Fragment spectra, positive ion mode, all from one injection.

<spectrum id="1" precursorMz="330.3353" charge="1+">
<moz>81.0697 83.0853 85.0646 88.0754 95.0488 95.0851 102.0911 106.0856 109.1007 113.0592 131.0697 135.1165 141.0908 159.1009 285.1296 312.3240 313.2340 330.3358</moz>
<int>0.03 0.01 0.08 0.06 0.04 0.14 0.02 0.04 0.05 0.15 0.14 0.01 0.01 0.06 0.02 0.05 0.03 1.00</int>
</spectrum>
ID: Composition C20H44NO2+; not identified further. (p = 0.99). RT 623 s.
Assigned peaks: 81.0697 = C6H9+; 83.0853 = C6H11+; 85.0646 = C5H9O+; 95.0851 = C7H11+; 109.1007 = C8H13+; 135.1165 = C10H15+; 312.3240 = C20H42NO+; 330.3358 = precursor

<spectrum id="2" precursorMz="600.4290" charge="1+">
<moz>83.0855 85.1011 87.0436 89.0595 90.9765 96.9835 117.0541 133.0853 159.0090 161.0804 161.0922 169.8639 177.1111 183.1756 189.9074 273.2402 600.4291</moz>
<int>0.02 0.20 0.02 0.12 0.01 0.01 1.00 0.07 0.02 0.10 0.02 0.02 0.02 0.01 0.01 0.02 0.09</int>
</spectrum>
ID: Tentatively CCCCCCCCCCOCCOCCOCCOCCOCCOCCOCCOCCOCC(=O)OC or a related isomer (C29H58O11, [M+NH4]+). Class: Carboxylic acids and derivatives. (p = 0.65). RT 628 s.
Assigned peaks: 85.1011 = C6H13+; 89.0595 = C4H9O2+; 117.0541 = C5H9O3+; 133.0853 = C6H13O3+; 161.0804 = C7H13O4+; 600.4291 = precursor
Candidates for C29H58O11 [M+NH4]+, with the chance of each: 65% CCCCCCCCCCOCCOCCOCCOCCOCCOCCOCCOCCOCC(=O)OC; 35% something else

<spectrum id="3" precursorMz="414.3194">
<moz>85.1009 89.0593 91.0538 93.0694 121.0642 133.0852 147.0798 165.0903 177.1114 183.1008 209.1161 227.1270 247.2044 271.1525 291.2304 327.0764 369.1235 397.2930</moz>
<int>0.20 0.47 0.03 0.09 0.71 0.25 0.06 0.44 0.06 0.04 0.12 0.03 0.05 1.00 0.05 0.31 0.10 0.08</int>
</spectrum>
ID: Ion C23H44NO5+, likely [M+NH4]+ of C23H40O5; structure open. (p = 1.00). RT 641 s.
Assigned peaks: 85.1009 = C6H13+; 93.0694 = C7H9+; 121.0642 = C8H9O+; 147.0798 = C10H11O+; 165.0903 = C10H13O2+; 183.1008 = C10H15O3+; 209.1161 = C12H17O3+; 271.1525 = C14H23O5+; 397.2930 = C23H41O5+
Candidates for C23H40O5 [M+NH4]+, with the chance of each: 30% CCCCCCC(C)(C)c1ccc(OCCOCCOCCOCCO)cc1; 70% something else

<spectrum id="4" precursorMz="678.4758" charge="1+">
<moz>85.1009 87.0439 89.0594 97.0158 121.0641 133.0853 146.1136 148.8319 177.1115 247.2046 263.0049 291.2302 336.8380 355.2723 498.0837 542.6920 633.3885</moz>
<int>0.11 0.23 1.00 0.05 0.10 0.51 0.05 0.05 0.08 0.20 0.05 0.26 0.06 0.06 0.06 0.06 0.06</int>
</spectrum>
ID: Tentatively CC(C)CCCCCCc1ccc(OCCOCCOCCOCCOCCOCCOCCOCCOCCOCCO)cc1 or a related isomer (C35H64O11, [M+NH4]+). Class: Phenol ethers. (p = 0.52). RT 637 s.
Assigned peaks: 85.1009 = C6H13+; 87.0439 = C4H7O2+; 89.0594 = C4H9O2+; 121.0641 = C8H9O+; 133.0853 = C6H13O3+; 177.1115 = C8H17O4+; 247.2046 = C17H27O+; 291.2302 = C19H31O2+
Candidates for C35H64O11 [M+NH4]+, with the chance of each: 29% CCCCCCCCCc1ccc(OCCOCCOCCOCCOCCOCCOCCOCCOCCOCCO)cc1; 14% CCCCCCC(C)(C)c1ccc(OCCOCCOCCOCCOCCOCCOCCOCCOCCOCCO)cc1; 6% CC(C)C(C)CC(C)(C)c1ccc(OCCOCCOCCOCCOCCOCCOCCOCCOCCOCCO)cc1; 3% CC(C)CCCCCCc1ccc(OCCOCCOCCOCCOCCOCCOCCOCCOCCOCCO)cc1; 48% something else

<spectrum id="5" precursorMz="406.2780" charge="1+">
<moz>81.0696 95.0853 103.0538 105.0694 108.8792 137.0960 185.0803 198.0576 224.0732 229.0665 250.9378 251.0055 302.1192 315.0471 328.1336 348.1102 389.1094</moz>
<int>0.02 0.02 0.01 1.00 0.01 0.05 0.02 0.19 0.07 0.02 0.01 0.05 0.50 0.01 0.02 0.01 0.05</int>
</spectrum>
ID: Tentatively CCCCCCOC(=O)C(O)(CC(=O)OCCCC)CC(=O)OCCCC or a related isomer (C20H36O7, [M+NH4]+). Class: Carboxylic acids and derivatives. A better scan would help confirm this. (p = 0.52). RT 632 s.
Assigned peaks: 105.0694 = C8H9+; 137.0960 = C9H13O+
Candidates for C20H36O7 [M+NH4]+, with the chance of each: 22% CCCCCCOC(=O)C(O)(CC(=O)OCCCC)CC(=O)OCCCC; 9% CCCCCCOC(=O)CC(O)(CC(=O)OCCCC)C(=O)OCCCC (in silico); 69% something else

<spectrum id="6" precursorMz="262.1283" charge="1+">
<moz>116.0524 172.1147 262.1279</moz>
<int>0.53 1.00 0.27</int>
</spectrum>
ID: Ion formula probably C12H24NOS2+. (p = 0.68). RT 623 s.
Assigned peaks: 116.0524 = C5H10NS+; 172.1147 = C9H18NS+; 262.1279 = precursor
Candidates for C12H23NOS2 [M+H]+, with the chance of each: 14% CCCCN(CCCC)C(=S)SCC(C)=O (in silico); 86% something else

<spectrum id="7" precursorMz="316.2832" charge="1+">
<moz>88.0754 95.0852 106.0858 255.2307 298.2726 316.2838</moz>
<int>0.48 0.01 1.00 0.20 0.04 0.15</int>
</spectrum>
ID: [M+H]+ of C18H37NO3; probably N,N-bis(2-hydroxyethyl)tetradecanamide, CCCCCCCCCCCCCC(=O)N(CCO)CCO or a near isomer. Class: Fatty Acyls. (p = 0.73). RT 620 s.
Assigned peaks: 88.0754 = C4H10NO+; 106.0858 = C4H12NO2+; 255.2307 = C16H31O2+; 316.2838 = precursor
Candidates for C18H37NO3 [M+H]+, with the chance of each: 73% N,N-bis(2-hydroxyethyl)tetradecanamide, CCCCCCCCCCCCCC(=O)N(CCO)CCO; 27% something else

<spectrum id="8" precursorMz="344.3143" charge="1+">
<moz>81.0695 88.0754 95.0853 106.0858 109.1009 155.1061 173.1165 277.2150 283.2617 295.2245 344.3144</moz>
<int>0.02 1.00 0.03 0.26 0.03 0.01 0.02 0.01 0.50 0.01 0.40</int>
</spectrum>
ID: Tentatively N,N-bis(2-hydroxyethyl)hexadecanamide, CCCCCCCCCCCCCCCC(=O)N(CCO)CCO or a related isomer (C20H41NO3, [M+H]+). Class: Fatty Acyls. (p = 0.64). RT 634 s.
Assigned peaks: 88.0754 = C4H10NO+; 106.0858 = C4H12NO2+; 283.2617 = C18H35O2+; 344.3144 = precursor
Candidates for C20H41NO3 [M+H]+, with the chance of each: 64% N,N-bis(2-hydroxyethyl)hexadecanamide, CCCCCCCCCCCCCCCC(=O)N(CCO)CCO; 4% 2-(2-hydroxyethylamino)ethyl hexadecanoate, CCCCCCCCCCCCCCCC(=O)OCCNCCO (in silico); 32% something else

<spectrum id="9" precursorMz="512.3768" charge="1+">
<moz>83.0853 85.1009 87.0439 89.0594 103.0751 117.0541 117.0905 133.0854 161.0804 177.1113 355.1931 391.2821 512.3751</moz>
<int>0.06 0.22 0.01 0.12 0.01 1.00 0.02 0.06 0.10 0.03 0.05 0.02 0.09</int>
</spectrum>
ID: [M+NH4]+ of C25H50O9; probably CCCCCCCCCCOCCOCCOCCOCCOCCOCCOCC(=O)OC or a near isomer. Class: Carboxylic acids and derivatives. (p = 0.74). RT 629 s.
Assigned peaks: 83.0853 = C6H11+; 85.1009 = C6H13+; 89.0594 = C4H9O2+; 117.0541 = C5H9O3+; 133.0854 = C6H13O3+; 161.0804 = C7H13O4+; 512.3751 = precursor
Candidates for C25H50O9 [M+NH4]+, with the chance of each: 74% CCCCCCCCCCOCCOCCOCCOCCOCCOCCOCC(=O)OC; 26% something else

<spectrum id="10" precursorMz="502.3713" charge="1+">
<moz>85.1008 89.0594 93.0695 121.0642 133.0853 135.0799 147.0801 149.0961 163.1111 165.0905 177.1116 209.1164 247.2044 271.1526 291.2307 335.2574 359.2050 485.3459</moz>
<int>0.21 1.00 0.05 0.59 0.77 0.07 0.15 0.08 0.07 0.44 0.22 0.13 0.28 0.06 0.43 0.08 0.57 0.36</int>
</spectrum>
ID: Tentatively CCCCCCCCCc1ccc(OCCOCCOCCOCCOCCOCCO)cc1 or a related isomer (C27H48O7, [M+NH4]+). Class: Benzene and substituted derivatives. (p = 0.51). RT 641 s.
Assigned peaks: 85.1008 = C6H13+; 93.0695 = C7H9+; 121.0642 = C8H9O+; 135.0799 = C9H11O+; 147.0801 = C10H11O+; 149.0961 = C10H13O+; 163.1111 = C11H15O+; 165.0905 = C10H13O2+; 209.1164 = C12H17O3+; 247.2044 = C17H27O+; 271.1526 = C14H23O5+; 359.2050 = C18H31O7+; 485.3459 = C27H49O7+
Candidates for C27H48O7 [M+NH4]+, with the chance of each: 21% CCCCCCC(C)(C)c1ccc(OCCOCCOCCOCCOCCOCCO)cc1; 14% CCCCCCCCCc1ccc(OCCOCCOCCOCCOCCOCCO)cc1; 65% something else

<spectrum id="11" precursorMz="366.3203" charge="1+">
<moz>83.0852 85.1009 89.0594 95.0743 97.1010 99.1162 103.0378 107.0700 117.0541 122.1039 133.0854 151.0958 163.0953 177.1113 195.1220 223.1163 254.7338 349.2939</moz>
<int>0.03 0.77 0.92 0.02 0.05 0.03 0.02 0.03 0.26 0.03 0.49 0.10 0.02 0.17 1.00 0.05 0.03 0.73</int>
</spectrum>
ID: Neutral losses: NH3 to 349.2939. Low-mass fragments fit 151.0958 C6H15O4+, 133.0854 C6H13O3+, 117.0541 C5H9O3+, 97.1010 C7H13+, 89.0594 C4H9O2+, 85.1009 C6H13+. Formula: undetermined. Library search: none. RT 620 s.

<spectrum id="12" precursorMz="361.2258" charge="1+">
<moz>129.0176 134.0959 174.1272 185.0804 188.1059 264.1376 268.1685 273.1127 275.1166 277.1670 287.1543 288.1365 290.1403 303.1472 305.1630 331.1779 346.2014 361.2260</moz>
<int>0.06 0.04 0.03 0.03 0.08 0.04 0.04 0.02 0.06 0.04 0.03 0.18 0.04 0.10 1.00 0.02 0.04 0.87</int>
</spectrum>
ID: Ion formula probably C24H29N2O+. This ion alone may not settle the call. (p = 0.67). RT 633 s.
Assigned peaks: 188.1059 = C12H14NO+; 268.1685 = C18H22NO+; 275.1166 = C18H15N2O+; 288.1365 = C20H18NO+; 303.1472 = C20H19N2O+; 305.1630 = C20H21N2O+; 361.2260 = precursor

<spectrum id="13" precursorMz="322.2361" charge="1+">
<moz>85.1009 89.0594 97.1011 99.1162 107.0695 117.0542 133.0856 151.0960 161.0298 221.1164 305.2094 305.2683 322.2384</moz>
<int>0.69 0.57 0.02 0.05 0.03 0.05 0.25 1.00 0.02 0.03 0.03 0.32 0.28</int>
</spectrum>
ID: Ion formula probably C19H32NO3+. (p = 0.61). RT 620 s.
Assigned peaks: 85.1009 = C6H13+; 99.1162 = C7H15+; 117.0542 = C5H9O3+; 322.2384 = precursor

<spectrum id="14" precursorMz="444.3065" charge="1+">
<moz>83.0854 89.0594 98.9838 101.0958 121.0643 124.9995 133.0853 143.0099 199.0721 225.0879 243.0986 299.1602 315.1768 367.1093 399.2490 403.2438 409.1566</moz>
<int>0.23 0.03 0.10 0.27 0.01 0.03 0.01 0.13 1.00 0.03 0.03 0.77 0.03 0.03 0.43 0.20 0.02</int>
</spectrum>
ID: Ion C20H47NO7P+, likely [M+NH4]+ of C20H43O7P; structure open. (p = 0.84). RT 624 s.
Assigned peaks: 83.0854 = C6H11+; 98.9838 = H4O4P+; 101.0958 = C6H13O+; 143.0099 = C2H8O5P+; 199.0721 = C6H16O5P+; 299.1602 = C12H28O6P+; 399.2490 = C18H40O7P+
Candidates for C20H43O7P [M+NH4]+, with the chance of each: 10% CCCCCCOCCOP(=O)(OCCOCCCC)OCCOCCCC (in silico); 90% something else

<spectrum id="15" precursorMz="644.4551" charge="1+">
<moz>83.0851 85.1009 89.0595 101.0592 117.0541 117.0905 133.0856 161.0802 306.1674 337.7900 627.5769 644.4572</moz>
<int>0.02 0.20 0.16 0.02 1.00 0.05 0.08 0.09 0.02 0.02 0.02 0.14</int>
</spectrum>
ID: Tentatively CCCCCCCCCCOCCOCCOCCOCCOCCOCCOCCOCCOCCOCC(=O)OC or a related isomer (C31H62O12, [M+NH4]+). Class: Carboxylic acids and derivatives. (p = 0.50). RT 626 s.
Assigned peaks: 85.1009 = C6H13+; 89.0595 = C4H9O2+; 117.0541 = C5H9O3+; 117.0905 = C6H13O2+; 133.0856 = C6H13O3+; 161.0802 = C7H13O4+; 644.4572 = precursor
Candidates for C31H62O12 [M+NH4]+, with the chance of each: 50% CCCCCCCCCCOCCOCCOCCOCCOCCOCCOCCOCCOCCOCC(=O)OC; 50% something else

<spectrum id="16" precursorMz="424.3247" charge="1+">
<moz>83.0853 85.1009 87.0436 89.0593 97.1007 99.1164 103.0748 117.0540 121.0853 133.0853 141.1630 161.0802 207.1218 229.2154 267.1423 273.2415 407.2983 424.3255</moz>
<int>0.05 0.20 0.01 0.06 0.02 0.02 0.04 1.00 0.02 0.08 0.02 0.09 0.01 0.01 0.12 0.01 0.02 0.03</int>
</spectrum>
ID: [M+NH4]+ of C21H42O7; probably CCCCCCCCCCOCCOCCOCCOCCOCC(=O)OC or a near isomer. Class: Carboxylic acids and derivatives. (p = 0.73). RT 633 s.
Assigned peaks: 83.0853 = C6H11+; 85.1009 = C6H13+; 89.0593 = C4H9O2+; 117.0540 = C5H9O3+; 133.0853 = C6H13O3+; 161.0802 = C7H13O4+; 267.1423 = C11H23O7+; 424.3255 = precursor
Candidates for C21H42O7 [M+NH4]+, with the chance of each: 73% CCCCCCCCCCOCCOCCOCCOCCOCC(=O)OC; 27% something else

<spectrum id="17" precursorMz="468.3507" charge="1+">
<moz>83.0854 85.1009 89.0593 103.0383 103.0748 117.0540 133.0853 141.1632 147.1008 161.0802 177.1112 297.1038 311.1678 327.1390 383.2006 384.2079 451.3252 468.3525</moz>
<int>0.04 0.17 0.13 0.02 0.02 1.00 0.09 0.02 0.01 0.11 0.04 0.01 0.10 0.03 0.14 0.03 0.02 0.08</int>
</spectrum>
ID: [M+NH4]+ of C23H46O8; probably CCCCCCCCCCOCCOCCOCCOCCOCCOCC(=O)OC or a near isomer. Class: Carboxylic acids and derivatives. (p = 0.72). RT 633 s.
Assigned peaks: 83.0854 = C6H11+; 85.1009 = C6H13+; 89.0593 = C4H9O2+; 117.0540 = C5H9O3+; 133.0853 = C6H13O3+; 161.0802 = C7H13O4+; 311.1678 = C13H27O8+; 468.3525 = precursor
Candidates for C23H46O8 [M+NH4]+, with the chance of each: 72% CCCCCCCCCCOCCOCCOCCOCCOCCOCC(=O)OC; 28% something else

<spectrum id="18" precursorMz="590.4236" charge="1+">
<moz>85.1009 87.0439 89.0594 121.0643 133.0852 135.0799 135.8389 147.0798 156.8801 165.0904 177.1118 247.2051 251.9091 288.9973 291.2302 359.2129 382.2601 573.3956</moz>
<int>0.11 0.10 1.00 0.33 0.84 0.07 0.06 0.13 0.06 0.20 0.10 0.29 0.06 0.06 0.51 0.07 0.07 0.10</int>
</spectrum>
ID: Tentatively CCCCCCCCCc1ccc(OCCOCCOCCOCCOCCOCCOCCOCCO)cc1 or a related isomer (C31H56O9, [M+NH4]+). Class: Phenol ethers. (p = 0.52). RT 640 s.
Assigned peaks: 85.1009 = C6H13+; 87.0439 = C4H7O2+; 121.0643 = C8H9O+; 135.0799 = C9H11O+; 147.0798 = C10H11O+; 165.0904 = C10H13O2+; 247.2051 = C17H27O+; 291.2302 = C19H31O2+; 573.3956 = C31H57O9+
Candidates for C31H56O9 [M+NH4]+, with the chance of each: 30% CCCCCCCCCc1ccc(OCCOCCOCCOCCOCCOCCOCCOCCO)cc1; 20% CCCCCCC(C)(C)c1ccc(OCCOCCOCCOCCOCCOCCOCCOCCO)cc1; 50% something else

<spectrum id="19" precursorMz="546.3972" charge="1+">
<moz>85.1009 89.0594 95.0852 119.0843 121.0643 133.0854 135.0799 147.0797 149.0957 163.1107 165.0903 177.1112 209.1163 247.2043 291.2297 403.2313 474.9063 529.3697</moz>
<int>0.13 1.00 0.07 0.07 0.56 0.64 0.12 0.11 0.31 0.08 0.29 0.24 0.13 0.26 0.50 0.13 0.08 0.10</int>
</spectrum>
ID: Tentatively CCCCCCCCCc1ccc(OCCOCCOCCOCCOCCOCCOCCO)cc1 or a related isomer (C29H52O8, [M+NH4]+). Class: Benzene and substituted derivatives. (p = 0.52). RT 642 s.
Assigned peaks: 85.1009 = C6H13+; 95.0852 = C7H11+; 119.0843 = C9H11+; 121.0643 = C8H9O+; 135.0799 = C9H11O+; 147.0797 = C10H11O+; 149.0957 = C10H13O+; 163.1107 = C11H15O+; 165.0903 = C10H13O2+; 209.1163 = C12H17O3+; 247.2043 = C17H27O+; 291.2297 = C19H31O2+; 403.2313 = C20H35O8+; 529.3697 = C29H53O8+
Candidates for C29H52O8 [M+NH4]+, with the chance of each: 22% CCCCCCCCCc1ccc(OCCOCCOCCOCCOCCOCCOCCO)cc1; 18% CCCCCCC(C)(C)c1ccc(OCCOCCOCCOCCOCCOCCOCCO)cc1; 60% something else

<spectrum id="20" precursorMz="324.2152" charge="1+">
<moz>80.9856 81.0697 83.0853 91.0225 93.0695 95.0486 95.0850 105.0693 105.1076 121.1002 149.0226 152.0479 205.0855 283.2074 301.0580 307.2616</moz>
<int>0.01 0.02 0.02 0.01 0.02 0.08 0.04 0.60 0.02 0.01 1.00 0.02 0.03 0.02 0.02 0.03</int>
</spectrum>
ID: Ion C18H30NO4+, likely [M+NH4]+ of C18H26O4; structure open. (p = 0.86). RT 633 s.
Assigned peaks: 95.0486 = C6H7O+; 105.0693 = C8H9+; 149.0226 = C8H5O3+

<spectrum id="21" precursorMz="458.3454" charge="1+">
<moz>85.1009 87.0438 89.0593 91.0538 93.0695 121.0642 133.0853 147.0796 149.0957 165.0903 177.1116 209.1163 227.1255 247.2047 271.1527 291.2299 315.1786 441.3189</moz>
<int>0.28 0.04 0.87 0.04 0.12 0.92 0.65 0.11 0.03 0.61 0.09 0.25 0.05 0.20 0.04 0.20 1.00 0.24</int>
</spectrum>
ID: Tentatively CCCCCCCCCc1ccc(OCCOCCOCCOCCOCCO)cc1 or a related isomer (C25H44O6, [M+NH4]+). Class: Benzene and substituted derivatives. (p = 0.51). RT 640 s.
Assigned peaks: 85.1009 = C6H13+; 93.0695 = C7H9+; 121.0642 = C8H9O+; 147.0796 = C10H11O+; 165.0903 = C10H13O2+; 209.1163 = C12H17O3+; 247.2047 = C17H27O+; 315.1786 = C16H27O6+; 441.3189 = C25H45O6+
Candidates for C25H44O6 [M+NH4]+, with the chance of each: 28% CCCCCCC(C)(C)c1ccc(OCCOCCOCCOCCOCCO)cc1; 14% CCCCCCCCCc1ccc(OCCOCCOCCOCCOCCO)cc1; 58% something else

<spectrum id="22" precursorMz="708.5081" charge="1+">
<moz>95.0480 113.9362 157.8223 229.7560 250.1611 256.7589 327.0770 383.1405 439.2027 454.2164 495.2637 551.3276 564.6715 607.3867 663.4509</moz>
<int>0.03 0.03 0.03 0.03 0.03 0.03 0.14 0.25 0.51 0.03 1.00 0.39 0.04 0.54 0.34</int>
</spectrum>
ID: Neutral losses: C2H7N to 663.4509. Candidate ion formulas, none certain: C44H71NO4P+ 0.23. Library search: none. RT 631 s.

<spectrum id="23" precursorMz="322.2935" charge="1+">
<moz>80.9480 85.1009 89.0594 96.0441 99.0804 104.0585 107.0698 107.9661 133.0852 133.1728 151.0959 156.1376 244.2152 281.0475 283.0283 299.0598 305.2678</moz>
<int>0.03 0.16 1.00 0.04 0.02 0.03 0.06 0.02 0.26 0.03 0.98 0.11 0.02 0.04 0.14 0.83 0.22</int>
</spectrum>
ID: Tentatively 2-[2-(2-undecoxyethoxy)ethoxy]ethanol, CCCCCCCCCCCOCCOCCOCCO or a related isomer (C17H36O4, [M+NH4]+). Class: Organooxygen compounds. (p = 0.64). RT 639 s.
Assigned peaks: 85.1009 = C6H13+; 107.0698 = C4H11O3+; 151.0959 = C6H15O4+; 156.1376 = C9H18NO+; 305.2678 = C17H37O4+
Candidates for C17H36O4 [M+NH4]+, with the chance of each: 64% 2-[2-(2-undecoxyethoxy)ethoxy]ethanol, CCCCCCCCCCCOCCOCCOCCO; 5% 2-[2-[2-(9-methyldecoxy)ethoxy]ethoxy]ethanol, CC(C)CCCCCCCCOCCOCCOCCO; 31% something else

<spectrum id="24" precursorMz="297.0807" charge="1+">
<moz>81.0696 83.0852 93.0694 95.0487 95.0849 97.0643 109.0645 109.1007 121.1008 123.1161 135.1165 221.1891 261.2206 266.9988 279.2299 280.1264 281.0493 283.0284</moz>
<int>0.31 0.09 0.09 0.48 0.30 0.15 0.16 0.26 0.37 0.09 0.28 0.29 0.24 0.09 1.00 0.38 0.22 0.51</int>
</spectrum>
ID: Low-mass fragments fit 135.1165 C10H15+, 121.1008 C9H13+, 109.0645 C7H9O+, 97.0643 C6H9O+, 95.0849 C7H11+, 95.0487 C6H7O+, 93.0694 C7H9+, 83.0852 C6H11+, 81.0696 C6H9+. Formula: undetermined. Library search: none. RT 630 s.

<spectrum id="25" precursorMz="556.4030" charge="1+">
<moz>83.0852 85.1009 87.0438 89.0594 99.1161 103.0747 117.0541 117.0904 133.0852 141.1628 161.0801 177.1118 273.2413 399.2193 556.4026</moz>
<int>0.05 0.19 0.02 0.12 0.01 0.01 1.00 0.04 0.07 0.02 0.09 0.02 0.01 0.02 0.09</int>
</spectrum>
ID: Tentatively CCCCCCCCCCOCCOCCOCCOCCOCCOCCOCCOCC(=O)OC or a related isomer (C27H54O10, [M+NH4]+). Class: Carboxylic acids and derivatives. (p = 0.60). RT 629 s.
Assigned peaks: 83.0852 = C6H11+; 85.1009 = C6H13+; 89.0594 = C4H9O2+; 117.0541 = C5H9O3+; 117.0904 = C6H13O2+; 133.0852 = C6H13O3+; 161.0801 = C7H13O4+; 556.4026 = precursor
Candidates for C27H54O10 [M+NH4]+, with the chance of each: 60% CCCCCCCCCCOCCOCCOCCOCCOCCOCCOCCOCC(=O)OC; 40% something else

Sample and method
Source given for the study: environmental samples
Instrument: Q Exactive
Run details: setting: Amazon rain-forest soil; method: C18 reverse phase, positive mode, Q Exactive; material: soil dissolved organic matter; extract: solid phase extraction (PPL), methanol
Data set: Soil DOM
